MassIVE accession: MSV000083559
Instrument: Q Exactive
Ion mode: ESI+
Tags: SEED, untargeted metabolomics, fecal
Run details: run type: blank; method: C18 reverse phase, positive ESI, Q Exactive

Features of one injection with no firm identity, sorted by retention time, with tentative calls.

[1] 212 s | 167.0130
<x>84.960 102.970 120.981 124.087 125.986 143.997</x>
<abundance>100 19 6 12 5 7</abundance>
Likely inorganic or metal-containing ion. Estimated probability 0.80.

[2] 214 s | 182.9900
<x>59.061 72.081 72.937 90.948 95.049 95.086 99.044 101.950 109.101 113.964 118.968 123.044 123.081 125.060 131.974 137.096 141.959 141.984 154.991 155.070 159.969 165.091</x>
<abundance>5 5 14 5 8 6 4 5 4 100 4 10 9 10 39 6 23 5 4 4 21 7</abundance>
Likely inorganic or metal-containing ion. This scan alone may not settle the call. Estimated probability 0.78.

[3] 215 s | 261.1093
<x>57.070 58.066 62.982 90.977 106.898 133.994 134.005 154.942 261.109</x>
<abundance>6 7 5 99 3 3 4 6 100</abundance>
The ion is C13H18NaO4+. Another ion of the same compound would help confirm this.

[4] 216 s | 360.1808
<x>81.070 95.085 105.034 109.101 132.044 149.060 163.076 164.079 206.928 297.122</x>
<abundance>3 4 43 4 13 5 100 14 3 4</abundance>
<ann>"" "" "C7H5O+" "" "" "C9H9O2+" "C10H11O2+" "" "" ""</ann>
[M+NH4]+ of C20H22O5; best candidate, uncertain: Di(propylene glycol) dibenzoate, CC(COCC(C)OC(=O)c1ccccc1)OC(=O)c1ccccc1. Estimated probability 0.62.
Structure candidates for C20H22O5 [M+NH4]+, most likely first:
Di(propylene glycol) dibenzoate, CC(COCC(C)OC(=O)c1ccccc1)OC(=O)c1ccccc1, p=0.62
2-(2-benzoyloxypropoxy)propyl benzoate, CC(COC(=O)c1ccccc1)OCC(C)OC(=O)c1ccccc1, p=0.14
2-(1-benzoyloxypropan-2-yloxy)propyl benzoate, CC(COC(=O)c1ccccc1)OC(C)COC(=O)c1ccccc1, p=0.06
3-(3-benzoyloxypropoxy)propyl benzoate, O=C(OCCCOCCCOC(=O)c1ccccc1)c1ccccc1, p=0.04
something else, p=0.14

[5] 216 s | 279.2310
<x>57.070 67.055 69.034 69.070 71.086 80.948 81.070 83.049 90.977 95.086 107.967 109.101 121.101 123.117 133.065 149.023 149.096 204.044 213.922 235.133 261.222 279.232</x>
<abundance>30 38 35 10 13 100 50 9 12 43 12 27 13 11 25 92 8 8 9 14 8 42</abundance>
<ann>"C4H9+" "C5H7+" "C4H5O+" "C5H9+" "C5H11+" "" "C6H9+" "C5H7O+" "" "C7H11+" "" "C8H13+" "C9H13+" "C9H15+" "C9H9O+" "" "C10H13O+" "" "" "" "C18H29O+ (loss of H2O)" "C18H31O2+ precursor"</ann>
The ion is C18H31O2+. Estimated probability 0.99.

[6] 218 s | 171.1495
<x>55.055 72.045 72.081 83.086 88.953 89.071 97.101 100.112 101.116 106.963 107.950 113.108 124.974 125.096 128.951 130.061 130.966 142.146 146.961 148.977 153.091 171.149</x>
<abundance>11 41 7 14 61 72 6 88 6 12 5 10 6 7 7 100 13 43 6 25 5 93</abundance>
<ann>"C4H7+" "C3H6NO+ (loss of C6H13N)" "C4H10N+ (loss of C5H9NO)" "C6H11+ (loss of C3H8N2O)" "" "C3H9N2O+ (loss of C6H10)" "C7H13+ (loss of C2H6N2O)" "C6H14N+ (loss of C3H5NO)" "" "" "" "C6H13N2+ (loss of C3H6O)" "" "C8H13O+ (loss of CH6N2)" "" "" "" "" "" "" "" "C9H19N2O+ precursor"</ann>
Ion C9H19N2O+, likely [M+H]+ of C9H18N2O; structure open. Estimated probability 0.93.

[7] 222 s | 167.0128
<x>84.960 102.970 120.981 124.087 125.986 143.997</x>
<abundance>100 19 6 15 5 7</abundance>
Likely calcium adduct ion: CaC5H7N2O2+. Estimated probability 0.89.

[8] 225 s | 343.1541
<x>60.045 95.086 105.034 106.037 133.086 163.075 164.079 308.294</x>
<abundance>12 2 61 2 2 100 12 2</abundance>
<ann>"" "" "C7H5O+" "" "" "C10H11O2+" "" ""</ann>
[M+H]+ of C20H22O5; best candidate, uncertain: Di(propylene glycol) dibenzoate, CC(COCC(C)OC(=O)c1ccccc1)OC(=O)c1ccccc1. Estimated probability 0.60.
Structure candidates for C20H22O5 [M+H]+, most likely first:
Di(propylene glycol) dibenzoate, CC(COCC(C)OC(=O)c1ccccc1)OC(=O)c1ccccc1, p=0.60
2-(2-benzoyloxypropoxy)propyl benzoate, CC(COC(=O)c1ccccc1)OCC(C)OC(=O)c1ccccc1, p=0.11
3-(3-benzoyloxypropoxy)propyl benzoate, O=C(OCCCOCCCOC(=O)c1ccccc1)c1ccccc1, p=0.10
2-(1-benzoyloxypropan-2-yloxy)propyl benzoate, CC(COC(=O)c1ccccc1)OC(C)COC(=O)c1ccccc1, p=0.09
something else, p=0.10

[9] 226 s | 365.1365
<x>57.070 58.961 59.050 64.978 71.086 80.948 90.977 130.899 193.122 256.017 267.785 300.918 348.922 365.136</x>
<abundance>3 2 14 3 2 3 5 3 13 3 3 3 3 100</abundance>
<ann>"C4H9+" "" "C3H7O+" "" "C5H11+" "" "" "" "C12H17O2+" "" "" "" "" "C20H22NaO5+ precursor"</ann>
Tentative composition C20H22NaO5+. Estimated probability 0.51.

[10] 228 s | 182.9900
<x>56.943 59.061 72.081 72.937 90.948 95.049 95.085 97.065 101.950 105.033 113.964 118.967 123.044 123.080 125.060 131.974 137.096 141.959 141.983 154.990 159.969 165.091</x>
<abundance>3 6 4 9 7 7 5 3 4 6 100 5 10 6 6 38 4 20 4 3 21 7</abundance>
Likely inorganic or metal-containing ion. This scan alone may not settle the call. Estimated probability 0.78.

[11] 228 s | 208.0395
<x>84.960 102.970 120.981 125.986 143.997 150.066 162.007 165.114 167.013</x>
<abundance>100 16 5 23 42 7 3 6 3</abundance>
Likely calcium adduct ion: CaC7H10N3O2+. Estimated probability 0.80.

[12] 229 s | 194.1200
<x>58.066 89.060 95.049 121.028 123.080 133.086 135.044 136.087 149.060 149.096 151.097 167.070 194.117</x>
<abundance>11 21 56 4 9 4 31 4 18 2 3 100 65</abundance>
<ann>"C3H8N+" "" "C6H7O+ (loss of C5H9NO)" "C7H5O2+ (loss of C4H11N)" "C8H11O+ (loss of C3H5NO)" "" "C8H7O2+ (loss of C3H9N)" "" "C9H9O2+ (loss of C2H7N)" "" "" "" "C11H16NO2+ precursor"</ann>
Ion C11H16NO2+, likely [M+H]+ of C11H15NO2; structure open. Estimated probability 0.87.

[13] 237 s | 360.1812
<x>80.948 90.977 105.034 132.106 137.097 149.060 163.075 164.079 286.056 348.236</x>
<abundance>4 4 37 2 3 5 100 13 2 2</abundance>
<ann>"" "" "C7H5O+" "" "" "C9H9O2+" "C10H11O2+" "" "" ""</ann>
[M+NH4]+ of C20H22O5; best candidate, uncertain: Di(propylene glycol) dibenzoate, CC(COCC(C)OC(=O)c1ccccc1)OC(=O)c1ccccc1. Estimated probability 0.62.
Structure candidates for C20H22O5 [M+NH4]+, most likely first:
Di(propylene glycol) dibenzoate, CC(COCC(C)OC(=O)c1ccccc1)OC(=O)c1ccccc1, p=0.62
2-(2-benzoyloxypropoxy)propyl benzoate, CC(COC(=O)c1ccccc1)OCC(C)OC(=O)c1ccccc1, p=0.14
2-(1-benzoyloxypropan-2-yloxy)propyl benzoate, CC(COC(=O)c1ccccc1)OC(C)COC(=O)c1ccccc1, p=0.06
3-(3-benzoyloxypropoxy)propyl benzoate, O=C(OCCCOCCCOC(=O)c1ccccc1)c1ccccc1, p=0.04
something else, p=0.14

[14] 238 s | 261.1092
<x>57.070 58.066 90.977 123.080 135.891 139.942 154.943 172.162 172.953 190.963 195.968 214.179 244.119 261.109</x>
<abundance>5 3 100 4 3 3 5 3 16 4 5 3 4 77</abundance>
Likely inorganic or metal-containing ion. Estimated probability 0.80.

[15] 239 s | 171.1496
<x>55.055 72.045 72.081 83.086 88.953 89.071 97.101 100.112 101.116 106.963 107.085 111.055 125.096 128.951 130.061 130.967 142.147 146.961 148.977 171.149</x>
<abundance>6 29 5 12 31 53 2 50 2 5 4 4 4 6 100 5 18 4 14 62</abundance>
<ann>"C4H7+" "C3H6NO+ (loss of C6H13N)" "C4H10N+ (loss of C5H9NO)" "C6H11+ (loss of C3H8N2O)" "" "C3H9N2O+ (loss of C6H10)" "" "C6H14N+ (loss of C3H5NO)" "" "" "" "" "" "" "" "" "" "" "" "C9H19N2O+ precursor"</ann>
Ion C9H19N2O+, likely [M+H]+ of C9H18N2O; structure open. Estimated probability 0.81.
Structure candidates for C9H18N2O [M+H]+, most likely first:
2-amino-N-cyclohexylpropanamide, CC(N)C(=O)NC1CCCCC1, p=0.25
1-Cyclohexyl-3-ethylurea, CCNC(=O)NC1CCCCC1, p=0.12
something else, p=0.63

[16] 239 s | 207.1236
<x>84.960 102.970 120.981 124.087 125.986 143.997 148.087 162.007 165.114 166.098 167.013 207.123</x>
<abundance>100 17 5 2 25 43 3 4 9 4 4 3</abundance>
Tentative composition C10H15N4O+. The call may need more than this one scan. Much of the strong signal is not assigned to this ion.

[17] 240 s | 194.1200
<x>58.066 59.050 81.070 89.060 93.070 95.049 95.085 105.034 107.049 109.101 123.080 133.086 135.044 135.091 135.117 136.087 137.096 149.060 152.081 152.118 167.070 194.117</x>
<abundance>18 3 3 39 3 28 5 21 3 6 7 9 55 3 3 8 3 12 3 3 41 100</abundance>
<ann>"C3H8N+" "C3H7O+" "C6H9+" "" "C7H9+" "C6H7O+ (loss of C5H9NO)" "C7H11+ (loss of C4H5NO2)" "C7H5O+ (loss of C4H11NO)" "C7H7O+ (loss of C4H9NO)" "C8H13+ (loss of C3H3NO2)" "C8H11O+ (loss of C3H5NO)" "" "C8H7O2+ (loss of C3H9N)" "" "C10H15+ (loss of CHNO2)" "" "C9H13O+ (loss of C2H3NO)" "C9H9O2+ (loss of C2H7N)" "" "" "" "C11H16NO2+ precursor"</ann>
Ion C11H16NO2+, likely [M+H]+ of C11H15NO2; structure open. Estimated probability 0.85.

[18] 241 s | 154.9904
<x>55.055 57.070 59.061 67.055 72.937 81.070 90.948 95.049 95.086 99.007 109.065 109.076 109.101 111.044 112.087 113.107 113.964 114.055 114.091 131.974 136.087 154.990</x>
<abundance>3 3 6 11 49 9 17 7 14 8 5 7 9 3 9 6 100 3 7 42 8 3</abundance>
Likely iron adduct ion: FeC4H7N2O+. Estimated probability 0.96.

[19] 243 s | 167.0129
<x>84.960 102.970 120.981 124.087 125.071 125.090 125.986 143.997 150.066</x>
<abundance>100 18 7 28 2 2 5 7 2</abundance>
Likely calcium adduct ion: CaC5H7N2O2+. Estimated probability 0.89.

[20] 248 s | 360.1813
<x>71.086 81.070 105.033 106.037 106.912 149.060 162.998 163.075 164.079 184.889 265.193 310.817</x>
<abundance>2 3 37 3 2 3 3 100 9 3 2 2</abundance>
<ann>"" "" "C7H5O+" "" "" "" "" "C10H11O2+" "" "" "" ""</ann>
[M+NH4]+ of C20H22O5; best candidate, uncertain: Di(propylene glycol) dibenzoate, CC(COCC(C)OC(=O)c1ccccc1)OC(=O)c1ccccc1. Estimated probability 0.62.
Structure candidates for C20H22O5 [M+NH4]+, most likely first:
Di(propylene glycol) dibenzoate, CC(COCC(C)OC(=O)c1ccccc1)OC(=O)c1ccccc1, p=0.62
2-(2-benzoyloxypropoxy)propyl benzoate, CC(COC(=O)c1ccccc1)OCC(C)OC(=O)c1ccccc1, p=0.14
2-(1-benzoyloxypropan-2-yloxy)propyl benzoate, CC(COC(=O)c1ccccc1)OC(C)COC(=O)c1ccccc1, p=0.06
3-(3-benzoyloxypropoxy)propyl benzoate, O=C(OCCCOCCCOC(=O)c1ccccc1)c1ccccc1, p=0.04
something else, p=0.14

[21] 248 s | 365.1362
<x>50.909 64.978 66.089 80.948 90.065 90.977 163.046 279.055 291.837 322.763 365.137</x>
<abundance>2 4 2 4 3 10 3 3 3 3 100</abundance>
Tentative composition C20H22NaO5+. This scan alone may not settle the call.

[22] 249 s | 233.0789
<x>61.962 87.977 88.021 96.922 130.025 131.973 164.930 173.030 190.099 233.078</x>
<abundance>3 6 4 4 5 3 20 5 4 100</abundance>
Tentative composition C11H14NaO4+. May be an in-source fragment.
